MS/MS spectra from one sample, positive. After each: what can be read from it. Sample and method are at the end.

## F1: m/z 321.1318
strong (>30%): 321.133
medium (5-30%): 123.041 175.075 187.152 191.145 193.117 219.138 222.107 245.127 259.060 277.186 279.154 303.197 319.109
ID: Neutral losses: C6H10O4 to 175.075. RT = 215 s

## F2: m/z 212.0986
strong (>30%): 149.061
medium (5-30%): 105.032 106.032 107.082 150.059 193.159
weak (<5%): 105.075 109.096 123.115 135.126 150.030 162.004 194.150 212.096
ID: Tentatively 2-(2-Hydroxyethoxy)ethyl benzoate, O=C(OCCOCCO)c1ccccc1 (C11H14O4, [M+H]+). What was isolated is the M+1 isotope of that ion. Confidence 0.60. RT = 216 s

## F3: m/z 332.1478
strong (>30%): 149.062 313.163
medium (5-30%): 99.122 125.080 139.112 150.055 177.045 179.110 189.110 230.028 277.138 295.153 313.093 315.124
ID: The ion is C18H22NO5+. This scan alone may not settle the call. Some main peaks are unassigned, so the spectrum may be mixed. RT = 216 s

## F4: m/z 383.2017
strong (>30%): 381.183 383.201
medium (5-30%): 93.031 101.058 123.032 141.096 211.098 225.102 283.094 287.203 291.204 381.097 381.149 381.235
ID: Not annotated. RT = 217 s

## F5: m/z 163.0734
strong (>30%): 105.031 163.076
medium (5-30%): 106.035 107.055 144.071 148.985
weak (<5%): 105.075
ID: The ion is C10H11O2+. This scan alone may not settle the call. RT = 217 s

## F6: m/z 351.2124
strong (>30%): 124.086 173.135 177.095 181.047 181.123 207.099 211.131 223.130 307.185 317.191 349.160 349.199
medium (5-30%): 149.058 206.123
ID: Best ion formula, uncertain: C18H32NaO5+. This scan alone may not settle the call. RT = 220 s

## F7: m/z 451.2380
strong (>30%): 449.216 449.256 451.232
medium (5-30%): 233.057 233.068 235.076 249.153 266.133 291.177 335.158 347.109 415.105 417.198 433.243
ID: Unknown. RT = 220 s

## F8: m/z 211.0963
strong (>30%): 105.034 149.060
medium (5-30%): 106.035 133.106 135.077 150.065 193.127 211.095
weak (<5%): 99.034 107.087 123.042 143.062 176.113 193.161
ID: C11H15O4+; most likely C11H14O4 as [M+H]+. No structure assigned. This scan alone may not settle the call. Confidence 0.82. RT = 221 s.
Ranked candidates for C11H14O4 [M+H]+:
  0.22 2-(2-Hydroxyethoxy)ethyl benzoate, O=C(OCCOCCO)c1ccccc1
  0.04 2-(methoxymethoxy)ethyl benzoate, COCOCCOC(=O)c1ccccc1
  0.74 none of these

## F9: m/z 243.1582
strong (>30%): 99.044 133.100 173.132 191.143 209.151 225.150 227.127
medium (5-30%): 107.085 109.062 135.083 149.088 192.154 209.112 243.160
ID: Fragments: 227.127 C12H19O4+, 225.150 C13H21O3+, 133.100 C10H13+, 99.044 C5H7O2+. Best ion formula, uncertain: C13H23O4+. RT = 221 s

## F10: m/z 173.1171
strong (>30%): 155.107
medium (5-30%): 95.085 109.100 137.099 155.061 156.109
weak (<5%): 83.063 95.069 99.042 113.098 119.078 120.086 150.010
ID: C9H17O3+; most likely C9H16O3 as [M+H]+. No structure assigned. This scan alone may not settle the call. Confidence 0.93. RT = 224 s.
Ranked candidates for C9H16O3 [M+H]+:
  0.22 Hexacyclonate, O=C(O)CC1(CO)CCCCC1
  0.08 6-(2-hydroxybutyl)oxan-2-one, CCC(O)CC1CCCC(=O)O1
  0.07 FA 9:1+1O, O=CCCCCCCCC(=O)O
  0.06 8-oxo-nonanoic acid, CC(=O)CCCCCCC(=O)O
  0.57 none of these

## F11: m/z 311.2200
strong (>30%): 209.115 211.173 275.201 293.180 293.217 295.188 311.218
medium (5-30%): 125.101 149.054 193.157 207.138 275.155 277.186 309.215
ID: Best ion formula, uncertain: C18H31O4+. This scan alone may not settle the call. Some main peaks are unassigned, so the spectrum may be mixed. RT = 226 s

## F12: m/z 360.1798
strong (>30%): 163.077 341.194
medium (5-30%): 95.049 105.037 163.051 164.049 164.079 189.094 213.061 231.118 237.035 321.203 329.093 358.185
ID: Best ion formula, uncertain: C20H26NO5+. This scan alone may not settle the call. RT = 226 s

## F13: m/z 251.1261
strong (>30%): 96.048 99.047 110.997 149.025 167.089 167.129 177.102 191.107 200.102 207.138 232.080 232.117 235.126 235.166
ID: Neutral losses: CO2 to 207.138, C2H4O2 to 191.107. RT = 229 s

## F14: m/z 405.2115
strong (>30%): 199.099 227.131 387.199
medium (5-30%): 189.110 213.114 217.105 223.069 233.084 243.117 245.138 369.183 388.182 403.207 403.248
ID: Tentative formulas, best first: C20H29N4O5+ 0.54. Top candidate: [M+H]+ of C20H28N4O5. If C20H29N4O5+: peaks explained: 387.199 C20H27N4O4+, 227.131 C13H15N4+, 223.069 C10H11N2O4+. RT = 233 s

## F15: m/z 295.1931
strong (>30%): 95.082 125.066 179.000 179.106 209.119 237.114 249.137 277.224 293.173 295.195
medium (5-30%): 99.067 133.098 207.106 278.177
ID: Best ion formula, uncertain: C17H27O4+. This scan alone may not settle the call. Some main peaks are unassigned, so the spectrum may be mixed. RT = 233 s

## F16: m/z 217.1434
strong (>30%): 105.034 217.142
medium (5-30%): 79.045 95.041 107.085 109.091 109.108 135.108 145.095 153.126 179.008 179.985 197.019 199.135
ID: The ion is C11H21O4+. This scan alone may not settle the call. RT = 234 s

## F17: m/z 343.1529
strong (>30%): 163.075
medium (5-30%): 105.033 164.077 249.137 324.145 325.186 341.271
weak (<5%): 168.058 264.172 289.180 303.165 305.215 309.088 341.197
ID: Main product ions: 163.075 C10H11O2+, 105.033 C7H5O+. Tentatively Di(propylene glycol) dibenzoate, CC(COCC(C)OC(=O)c1ccccc1)OC(=O)c1ccccc1 (C20H22O5, [M+H]+). Confidence 0.54. RT = 234 s.
Ranked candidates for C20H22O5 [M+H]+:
  0.54 Di(propylene glycol) dibenzoate, CC(COCC(C)OC(=O)c1ccccc1)OC(=O)c1ccccc1
  0.12 2-(2-benzoyloxypropoxy)propyl benzoate, CC(COC(=O)c1ccccc1)OCC(C)OC(=O)c1ccccc1
  0.06 3-(3-benzoyloxypropoxy)propyl benzoate, O=C(OCCCOCCCOC(=O)c1ccccc1)c1ccccc1
  0.28 none of these

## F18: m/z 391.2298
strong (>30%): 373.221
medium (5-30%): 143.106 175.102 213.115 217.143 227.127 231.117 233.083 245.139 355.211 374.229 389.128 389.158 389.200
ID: Best ion formula, uncertain: C19H35O8+. RT = 236 s

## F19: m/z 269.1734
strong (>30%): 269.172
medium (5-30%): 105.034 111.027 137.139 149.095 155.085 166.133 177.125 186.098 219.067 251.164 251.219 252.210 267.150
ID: Fragment formulas: 251.164 C15H23O3+, 149.095 C10H13O+, 105.034 C7H5O+. Best ion formula, uncertain: C15H25O4+. RT = 239 s

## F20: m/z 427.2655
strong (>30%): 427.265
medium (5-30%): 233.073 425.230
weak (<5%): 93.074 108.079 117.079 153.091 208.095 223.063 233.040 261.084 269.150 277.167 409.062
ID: Not annotated. RT = 239 s

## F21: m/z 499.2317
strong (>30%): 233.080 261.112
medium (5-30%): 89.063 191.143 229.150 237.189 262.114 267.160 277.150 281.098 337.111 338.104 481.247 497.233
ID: Best ion formula, uncertain: C26H36NaO8+. This ion alone may not settle the call. Confidence 0.53. RT = 239 s

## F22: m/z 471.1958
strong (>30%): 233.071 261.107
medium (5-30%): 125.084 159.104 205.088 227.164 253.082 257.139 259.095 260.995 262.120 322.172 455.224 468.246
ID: Best ion formula, uncertain: C24H32NaO8+. This scan alone may not settle the call. Some main peaks are unassigned, so the spectrum may be mixed. RT = 239 s

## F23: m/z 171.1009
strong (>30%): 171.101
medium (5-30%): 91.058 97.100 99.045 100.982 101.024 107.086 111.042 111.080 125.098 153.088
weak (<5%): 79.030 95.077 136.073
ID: Fragments: 125.098 C8H13O+, 107.086 C8H11+, 101.024 C4H5O3+, 99.045 C5H7O2+. C9H15O3+; most likely C9H14O3 as [M+H]+. No structure assigned. Confidence 0.76. RT = 243 s

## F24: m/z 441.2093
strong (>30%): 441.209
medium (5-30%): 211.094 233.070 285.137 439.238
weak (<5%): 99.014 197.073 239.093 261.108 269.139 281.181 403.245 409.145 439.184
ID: Best ion formula, uncertain: C20H34NaO9+. This ion alone may not settle the call. RT = 244 s

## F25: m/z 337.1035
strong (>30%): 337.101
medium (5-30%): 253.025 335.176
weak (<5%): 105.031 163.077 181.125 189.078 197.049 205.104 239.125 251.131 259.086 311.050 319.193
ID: Best ion formula, uncertain: C18H18NaO5+. This ion alone may not settle the call. RT = 246 s

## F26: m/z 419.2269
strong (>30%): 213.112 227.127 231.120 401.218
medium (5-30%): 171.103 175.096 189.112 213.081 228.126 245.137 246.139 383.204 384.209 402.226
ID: Fragment formulas: 401.218 C20H33O8+, 227.127 C12H19O4+. Best ion formula, uncertain: C20H35O9+. RT = 247 s

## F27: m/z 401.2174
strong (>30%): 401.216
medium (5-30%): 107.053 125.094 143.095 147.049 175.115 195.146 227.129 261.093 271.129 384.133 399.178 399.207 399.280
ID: Best ion formula, uncertain: C20H33O8+. This ion alone may not settle the call. Some main peaks are unassigned, so the spectrum may be mixed. RT = 248 s

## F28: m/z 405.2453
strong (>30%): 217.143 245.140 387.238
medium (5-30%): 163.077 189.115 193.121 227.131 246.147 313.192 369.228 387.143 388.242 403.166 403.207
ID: Best ion formula, uncertain: C20H37O8+. RT = 249 s

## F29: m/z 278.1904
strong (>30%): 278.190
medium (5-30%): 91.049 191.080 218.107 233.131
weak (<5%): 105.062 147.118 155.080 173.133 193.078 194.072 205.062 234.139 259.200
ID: Fragment formulas: 233.131 C18H17+, 147.118 C11H15+. Best ion formula, uncertain: C20H24N+. RT = 250 s

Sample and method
Species: Homo sapiens
Mass spectrometer: maXis
Extract: 80% methanol
Method: reverse phase C18, positive ESI, maXis II
Clinical group: deceased
Treatment: decomposition of donor body outdoors
Material: skin swab
Dataset: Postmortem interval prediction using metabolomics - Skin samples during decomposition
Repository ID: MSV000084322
